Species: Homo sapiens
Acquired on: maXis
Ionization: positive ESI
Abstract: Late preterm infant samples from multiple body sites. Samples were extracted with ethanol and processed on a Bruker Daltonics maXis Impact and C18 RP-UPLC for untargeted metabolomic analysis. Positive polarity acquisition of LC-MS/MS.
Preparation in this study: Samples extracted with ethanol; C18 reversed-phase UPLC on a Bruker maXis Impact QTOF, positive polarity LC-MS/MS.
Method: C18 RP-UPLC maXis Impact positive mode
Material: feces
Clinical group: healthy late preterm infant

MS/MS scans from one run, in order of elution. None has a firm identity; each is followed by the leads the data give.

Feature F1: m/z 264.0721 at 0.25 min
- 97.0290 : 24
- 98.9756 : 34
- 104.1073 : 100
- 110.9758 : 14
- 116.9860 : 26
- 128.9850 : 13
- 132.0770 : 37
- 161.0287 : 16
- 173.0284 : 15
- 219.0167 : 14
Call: Low-mass fragments fit 97.0290 C5H5O2+.

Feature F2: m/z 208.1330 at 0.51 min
- 77.0408 : 8
- 91.0543 : 18 = C7H7+
- 93.0723 : 14
- 95.0463 : 11
- 103.0556 : 18
- 105.0406 : 25
- 121.0646 : 100 = C8H9O+ (loss of C4H9NO)
- 149.0590 : 10 = C9H9O2+ (loss of C3H9N)
- 179.0014 : 5
Call: Ion formula C12H18NO2+; adduct and structure open. This scan alone may not settle the call. (p = 0.98)

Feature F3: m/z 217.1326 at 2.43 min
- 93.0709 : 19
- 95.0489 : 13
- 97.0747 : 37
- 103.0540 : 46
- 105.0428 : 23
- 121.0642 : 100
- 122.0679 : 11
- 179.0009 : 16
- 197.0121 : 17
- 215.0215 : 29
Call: Ion formula C13H17N2O+; adduct and structure open. This scan alone may not settle the call.

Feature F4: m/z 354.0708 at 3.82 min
- 108.0439 : 25 = C6H6NO+
- 110.0588 : 38
- 126.0547 : 100 = C6H8NO2+ (*c1[nH]ccc(=O)c1OC)
- 138.0547 : 95 = C7H8NO2+ (*Cc1[nH]ccc(=O)c1OC)
- 170.0258 : 88 = C7H8NO2S+ (*SCc1[nH]ccc(=O)c1OC)
- 185.0515 : 67
- 351.2097 : 21
- 352.1761 : 35
- 352.2178 : 24
- 354.0707 : 40 = precursor
Call: Likely 4'-O-Demethyl pantoprazole sulfide, COc1c(CSc2nc3ccc(OC(F)F)cc3[nH]2)[nH]ccc1=O (C15H13F2N3O3S, [M+H]+). Class: Benzimidazoles. (p = 0.79).
Candidates for C15H13F2N3O3S [M+H]+, with the chance of each: 4'-O-Demethyl pantoprazole sulfide, COc1c(CSc2nc3ccc(OC(F)F)cc3[nH]2)[nH]ccc1=O: 0.79 | something else: 0.21

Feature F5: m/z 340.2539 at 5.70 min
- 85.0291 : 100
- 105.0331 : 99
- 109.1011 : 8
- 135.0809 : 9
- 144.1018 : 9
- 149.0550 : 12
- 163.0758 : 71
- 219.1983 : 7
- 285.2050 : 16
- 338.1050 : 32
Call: Low-mass fragments fit 135.0809 C9H11O+, 109.1011 C8H13+, 85.0291 C4H5O2+.
